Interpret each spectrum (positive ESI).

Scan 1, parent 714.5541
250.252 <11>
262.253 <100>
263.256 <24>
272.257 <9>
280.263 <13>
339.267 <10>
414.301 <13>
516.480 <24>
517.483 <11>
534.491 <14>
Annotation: A weak lead: HexCer 34:2;O3, C40H75NO9, [M+H]+. Retention time: 816 s.
Peak formulas, by exact mass: 534.491 C34H64NO3+ (loss of C6H12O6); 516.480 C34H62NO2+ (loss of C6H14O7); 339.267 C24H35O+; 280.263 C18H34NO+; 272.257 C16H34NO2+; 262.253 C18H32N+; 250.252 C17H32N+

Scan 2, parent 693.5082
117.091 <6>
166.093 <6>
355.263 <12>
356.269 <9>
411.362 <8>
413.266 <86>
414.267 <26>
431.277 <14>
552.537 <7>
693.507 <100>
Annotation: [M+Na]+ of C42H70O6; probably cholic acid-C18:2, CCCCCC=CCC=CCCCCCCCC(=O)OC1CCC2(C)C(C1)CC(O)C1C2CC(O)C2(C)C(C(C)CCC(=O)O)CCC12 or a near isomer. Class: Steroids and steroid derivatives. Another ion of the same compound would help confirm this. Retention time: 825 s.
Peak formulas, by exact mass: 693.507 C42H70NaO6+ (precursor); 117.091 C6H13O2+

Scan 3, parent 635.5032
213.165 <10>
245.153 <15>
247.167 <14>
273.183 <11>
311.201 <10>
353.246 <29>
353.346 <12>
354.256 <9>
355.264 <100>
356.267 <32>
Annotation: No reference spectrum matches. No confident formula. Retention time: 826 s.

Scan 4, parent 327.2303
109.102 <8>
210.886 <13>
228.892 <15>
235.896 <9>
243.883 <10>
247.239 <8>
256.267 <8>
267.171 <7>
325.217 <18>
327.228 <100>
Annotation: Best ion formula, uncertain: C20H32NaO2+. Another ion of the same compound would help confirm this. Retention time: 827 s.

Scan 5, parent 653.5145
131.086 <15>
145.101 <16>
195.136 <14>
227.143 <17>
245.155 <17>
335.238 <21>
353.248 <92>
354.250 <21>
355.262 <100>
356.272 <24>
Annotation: Best ion formula, uncertain: C42H69O5+. Retention time: 827 s.
Peak formulas, by exact mass: 355.262 C24H35O2+; 353.248 C24H33O2+; 335.238 C24H31O+; 245.155 C16H21O2+; 227.143 C16H19O+; 195.136 C12H19O2+; 145.101 C11H13+; 131.086 C10H11+

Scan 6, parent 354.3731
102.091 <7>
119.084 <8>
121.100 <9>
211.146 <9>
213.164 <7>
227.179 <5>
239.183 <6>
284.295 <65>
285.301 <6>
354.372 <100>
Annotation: Best ion formula, uncertain: C23H48NO+. Retention time: 828 s.
Peak formulas, by exact mass: 354.372 C23H48NO+ (precursor); 284.295 C18H38NO+ (loss of C5H10); 121.100 C9H13+; 102.091 C5H12NO+

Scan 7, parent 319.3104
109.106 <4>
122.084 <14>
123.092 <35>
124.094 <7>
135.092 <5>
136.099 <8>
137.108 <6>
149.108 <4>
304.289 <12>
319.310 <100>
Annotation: Best ion formula, uncertain: C21H39N2+. Retention time: 844 s.
Peak formulas, by exact mass: 319.310 C21H39N2+ (precursor); 149.108 C9H13N2+ (loss of C12H26); 137.108 C8H13N2+ (loss of C13H26); 135.092 C8H11N2+ (loss of C13H28); 123.092 C7H11N2+ (loss of C14H28)

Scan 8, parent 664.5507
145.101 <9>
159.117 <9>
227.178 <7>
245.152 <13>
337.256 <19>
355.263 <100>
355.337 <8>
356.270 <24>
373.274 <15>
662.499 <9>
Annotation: [M+NH4]+ of C40H70O6; probably CCCCCCCCCCCCCCCC(=O)OC1CCC2(C)C(C1)CC(O)C1C2CC(O)C2(C)C(C(C)CCC(=O)O)CCC12 or a near isomer. Class: Steroids and steroid derivatives. Retention time: 845 s.
Structure candidates for C40H70O6 [M+NH4]+, most likely first: CCCCCCCCCCCCCCCC(=O)OC1CCC2(C)C(C1)CC(O)C1C2CC(O)C2(C)C(C(C)CCC(=O)O)CCC12, p=0.70; none of these, p=0.30
Peak formulas, by exact mass: 355.337 C26H43+; 355.263 C24H35O2+; 337.256 C17H37O6+; 245.152 C16H21O2+; 227.178 C17H23+; 159.117 C12H15+; 145.101 C11H13+

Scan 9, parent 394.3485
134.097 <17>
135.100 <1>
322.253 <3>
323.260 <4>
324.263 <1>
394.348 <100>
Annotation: Likely DODPA, CC(C)(C)CC(C)(C)c1ccc(Nc2ccc(C(C)(C)CC(C)(C)C)cc2)cc1 (C28H43N, [M+H]+). Retention time: 846 s.
Structure candidates for C28H43N [M+H]+, most likely first: DODPA, CC(C)(C)CC(C)(C)c1ccc(Nc2ccc(C(C)(C)CC(C)(C)C)cc2)cc1, p=0.71; CCCCCC(C)(C)c1ccc(Nc2ccc(C(C)(C)CCCCC)cc2)cc1, p=0.12; CCC(C)(C)C(C)(C)c1ccc(Nc2ccc(C(C)(C)C(C)(C)CC)cc2)cc1, p=0.04; none of these, p=0.13
Peak formulas, by exact mass: 394.348 C28H44N+ (precursor); 322.253 C23H32N+ (piece *C(C)(C)c1ccc(Nc2ccc(C(C)(C)CC(C)(C)C)cc2)cc1); 134.097 C9H12N+

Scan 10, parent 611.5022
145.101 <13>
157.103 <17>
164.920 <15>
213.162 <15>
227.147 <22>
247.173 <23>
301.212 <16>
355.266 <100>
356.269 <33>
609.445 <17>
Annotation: Best ion formula, uncertain: C40H67O4+. Retention time: 846 s.

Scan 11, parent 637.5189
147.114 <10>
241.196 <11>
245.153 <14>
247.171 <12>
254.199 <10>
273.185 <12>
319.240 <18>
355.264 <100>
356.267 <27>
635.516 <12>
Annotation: Best ion formula, uncertain: C42H69O4+. Retention time: 849 s.
Peak formulas, by exact mass: 355.264 C24H35O2+; 319.240 C24H31+; 273.185 C18H25O2+; 247.171 C16H23O2+; 245.153 C16H21O2+; 241.196 C18H25+

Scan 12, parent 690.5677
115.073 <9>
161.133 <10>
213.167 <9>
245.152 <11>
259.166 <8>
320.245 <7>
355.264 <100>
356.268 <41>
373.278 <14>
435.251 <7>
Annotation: [M+NH4]+ of C42H72O6; probably CCCCCCCCC=CCCCCCCCC(=O)OC1CCC2(C)C(C1)CC(O)C1C2CC(O)C2(C)C(C(C)CCC(=O)O)CCC12 or a near isomer. Class: Steroids and steroid derivatives. Retention time: 849 s.
Structure candidates for C42H72O6 [M+NH4]+, most likely first: CCCCCCCCC=CCCCCCCCC(=O)OC1CCC2(C)C(C1)CC(O)C1C2CC(O)C2(C)C(C(C)CCC(=O)O)CCC12, p=0.45; CCCCCCCCC=CCCCCCCCC(=O)C1(O)CCC2(C)C(CC(O)C3C2CC(O)C2(C)C(C(C)CCC(=O)O)CCC32)C1, p=0.05; none of these, p=0.50
Peak formulas, by exact mass: 355.264 C24H35O2+; 320.245 C16H34NO5+; 245.152 C16H21O2+; 161.133 C12H17+

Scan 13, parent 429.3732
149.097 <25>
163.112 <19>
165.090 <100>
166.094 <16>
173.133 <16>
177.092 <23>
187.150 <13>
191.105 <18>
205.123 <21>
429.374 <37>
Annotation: Best ion formula, uncertain: C29H49O2+. Retention time: 852 s.
Structure candidates for C29H48O2 [M+H]+, most likely first: C=C(C)CCCC(C)CCCC(C)CCCC1(C)CCc2c(C)c(O)c(C)c(C)c2O1, p=0.30; C=C(C)C(CCC(C)CCCC(C)C)CCC1(C)CCc2c(C)c(O)c(C)c(C)c2O1, p=0.03; none of these, p=0.67
Peak formulas, by exact mass: 429.374 C29H49O2+ (precursor); 205.123 C13H17O2+; 191.105 C12H15O2+; 177.092 C11H13O2+; 173.133 C13H17+; 165.090 C10H13O2+; 163.112 C11H15O+; 149.097 C10H13O+

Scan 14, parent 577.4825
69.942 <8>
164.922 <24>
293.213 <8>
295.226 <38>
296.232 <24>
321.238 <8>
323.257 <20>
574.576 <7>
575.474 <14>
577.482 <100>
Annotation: Best ion formula, uncertain: C36H65O5+. Retention time: 857 s.

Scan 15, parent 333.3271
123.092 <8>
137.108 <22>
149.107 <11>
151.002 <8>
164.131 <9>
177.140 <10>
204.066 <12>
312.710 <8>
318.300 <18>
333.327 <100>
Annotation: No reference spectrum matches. No confident formula. Small ions: 137.108 C8H13N2+, 123.092 C7H11N2+. Retention time: 857 s.

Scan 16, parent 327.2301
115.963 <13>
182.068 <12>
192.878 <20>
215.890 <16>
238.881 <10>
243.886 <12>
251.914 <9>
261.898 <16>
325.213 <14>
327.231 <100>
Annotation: Best ion formula, uncertain: C22H31O2+. A better scan would help confirm this. Retention time: 859 s.

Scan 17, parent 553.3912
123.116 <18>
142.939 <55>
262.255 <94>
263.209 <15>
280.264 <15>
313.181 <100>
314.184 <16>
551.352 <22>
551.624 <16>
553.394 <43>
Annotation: Best ion formula, uncertain: C30H58NaO5S+. A better scan would help confirm this. Much of the strong signal is not assigned to this ion. Retention time: 860 s.

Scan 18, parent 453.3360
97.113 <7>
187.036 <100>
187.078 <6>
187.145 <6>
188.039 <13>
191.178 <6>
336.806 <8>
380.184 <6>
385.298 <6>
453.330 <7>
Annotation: Best ion formula, uncertain: C30H45O3+. Much of the strong signal is not assigned to this ion. Retention time: 862 s.

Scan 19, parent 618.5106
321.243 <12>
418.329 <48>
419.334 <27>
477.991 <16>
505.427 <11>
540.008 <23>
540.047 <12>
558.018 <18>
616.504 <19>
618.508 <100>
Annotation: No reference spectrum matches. No confident formula. Retention time: 884 s.

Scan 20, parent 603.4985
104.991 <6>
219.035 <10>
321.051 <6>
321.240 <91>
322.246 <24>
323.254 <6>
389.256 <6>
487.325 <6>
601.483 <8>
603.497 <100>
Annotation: Best ion formula, uncertain: C38H67O5+. Retention time: 886 s.
Peak formulas, by exact mass: 603.497 C38H67O5+ (precursor); 321.240 C20H33O3+

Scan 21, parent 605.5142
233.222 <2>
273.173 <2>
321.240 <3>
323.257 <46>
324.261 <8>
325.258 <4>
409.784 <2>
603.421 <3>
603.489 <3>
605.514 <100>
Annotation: C36H70NaO5+; most likely C36H70O5 as [M+Na]+. No structure assigned. Another ion of the same compound would help confirm this. Retention time: 889 s.

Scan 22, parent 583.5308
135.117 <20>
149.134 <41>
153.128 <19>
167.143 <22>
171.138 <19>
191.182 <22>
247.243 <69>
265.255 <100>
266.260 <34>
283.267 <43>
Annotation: C36H71O5+; most likely C36H70O5 as [M+H]+. No structure assigned. Retention time: 890 s.
Structure candidates for C36H70O5 [M+H]+, most likely first: 12-(12-hydroxyoctadecanoyloxy)octadecanoic acid, CCCCCCC(O)CCCCCCCCCCC(=O)OC(CCCCCC)CCCCCCCCCCC(=O)O, p=0.15; 12-(7-hydroxyoctadecanoyloxy)octadecanoic acid, CCCCCCCCCCCC(O)CCCCCC(=O)OC(CCCCCC)CCCCCCCCCCC(=O)O, p=0.08; 8-hydroxyoctadecanoyl 8-hydroxyoctadecanoate, CCCCCCCCCCC(O)CCCCCCC(=O)OC(=O)CCCCCCC(O)CCCCCCCCCC, p=0.05; none of these, p=0.72
Peak formulas, by exact mass: 247.243 C18H31+; 171.138 C10H19O2+; 167.143 C11H19O+; 153.128 C10H17O+; 149.134 C11H17+; 135.117 C10H15+

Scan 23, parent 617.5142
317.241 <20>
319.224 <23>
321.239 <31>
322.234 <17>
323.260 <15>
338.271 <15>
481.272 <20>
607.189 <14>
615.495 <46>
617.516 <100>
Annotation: Best ion formula, uncertain: C39H69O5+. Much of the strong signal is not assigned to this ion. Retention time: 912 s.

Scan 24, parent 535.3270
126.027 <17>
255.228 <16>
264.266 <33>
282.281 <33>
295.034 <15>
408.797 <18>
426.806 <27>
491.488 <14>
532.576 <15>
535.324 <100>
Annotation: Best ion formula, uncertain: C28H48NaO8+. The call may need more than this one scan. Much of the strong signal is not assigned to this ion. Retention time: 917 s.

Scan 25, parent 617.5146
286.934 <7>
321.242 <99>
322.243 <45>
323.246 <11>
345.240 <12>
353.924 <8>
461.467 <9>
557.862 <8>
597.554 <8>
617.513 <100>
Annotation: Best ion formula, uncertain: C37H70NaO5+. A better scan would help confirm this. Retention time: 936 s.
Peak formulas, by exact mass: 617.513 C37H70NaO5+ (precursor); 345.240 C20H34NaO3+

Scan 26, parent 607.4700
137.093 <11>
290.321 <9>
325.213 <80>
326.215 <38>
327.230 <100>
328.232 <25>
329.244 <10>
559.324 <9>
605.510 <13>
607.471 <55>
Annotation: Best ion formula, uncertain: C38H64NaO4+. Retention time: 941 s.
Peak formulas, by exact mass: 607.471 C38H64NaO4+ (precursor); 137.093 C7H14NaO+

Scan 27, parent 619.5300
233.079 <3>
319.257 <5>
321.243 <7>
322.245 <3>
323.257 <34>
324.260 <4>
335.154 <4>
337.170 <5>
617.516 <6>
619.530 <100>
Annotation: Best ion formula, uncertain: C37H72NaO5+. Another ion of the same compound would help confirm this. Retention time: 942 s.
Peak formulas, by exact mass: 619.530 C37H72NaO5+ (precursor); 321.243 C20H33O3+

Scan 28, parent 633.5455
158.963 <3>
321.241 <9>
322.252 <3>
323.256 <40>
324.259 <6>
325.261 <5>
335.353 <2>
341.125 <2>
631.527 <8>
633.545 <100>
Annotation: Best ion formula, uncertain: C40H73O5+. Retention time: 966 s.
Peak formulas, by exact mass: 633.545 C40H73O5+ (precursor); 323.256 C20H35O3+; 321.241 C20H33O3+

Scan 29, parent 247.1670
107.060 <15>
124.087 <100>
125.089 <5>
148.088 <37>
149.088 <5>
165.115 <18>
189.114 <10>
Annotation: Best ion formula, uncertain: C12H19N6+. Retention time: 972 s.
Peak formulas, by exact mass: 189.114 C10H13N4+ (loss of C2H6N2); 165.115 C8H13N4+ (loss of C4H6N2); 148.088 C8H10N3+ (loss of C4H9N3); 124.087 C6H10N3+ (loss of C6H9N3); 107.060 C6H7N2+ (loss of C6H12N4)

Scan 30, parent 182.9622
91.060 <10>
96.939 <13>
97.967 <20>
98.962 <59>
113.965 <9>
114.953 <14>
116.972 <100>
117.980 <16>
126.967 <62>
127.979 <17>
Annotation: Reads as inorganic or metal-containing ion. Retention time: 977 s.

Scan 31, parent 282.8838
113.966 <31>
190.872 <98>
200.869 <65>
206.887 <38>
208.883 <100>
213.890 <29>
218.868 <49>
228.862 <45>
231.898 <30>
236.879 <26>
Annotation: Reads as inorganic or metal-containing ion. Retention time: 989 s.

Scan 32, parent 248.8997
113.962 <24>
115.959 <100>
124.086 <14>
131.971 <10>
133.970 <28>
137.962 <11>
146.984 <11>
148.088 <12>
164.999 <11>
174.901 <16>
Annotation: Reads as inorganic or metal-containing ion. A better scan would help confirm this. Retention time: 996 s.

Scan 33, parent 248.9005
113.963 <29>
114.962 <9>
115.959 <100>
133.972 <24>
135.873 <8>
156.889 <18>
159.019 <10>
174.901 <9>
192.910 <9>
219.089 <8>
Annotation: Reads as inorganic or metal-containing ion. A better scan would help confirm this. Retention time: 1003 s.

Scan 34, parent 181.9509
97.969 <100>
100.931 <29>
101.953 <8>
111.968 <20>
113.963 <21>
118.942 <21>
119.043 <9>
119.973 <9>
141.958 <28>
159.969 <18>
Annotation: Reads as inorganic or metal-containing ion. A better scan would help confirm this. Retention time: 1013 s.

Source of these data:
Listed for the study as a whole: Homo sapiens, Rattus norvegicus
Acquired on: maXis
Preparation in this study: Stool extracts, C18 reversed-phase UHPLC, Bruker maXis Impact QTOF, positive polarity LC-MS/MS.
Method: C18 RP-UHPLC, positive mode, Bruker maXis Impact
Material: stool
Title: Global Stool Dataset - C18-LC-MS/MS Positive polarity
Tags: Stool
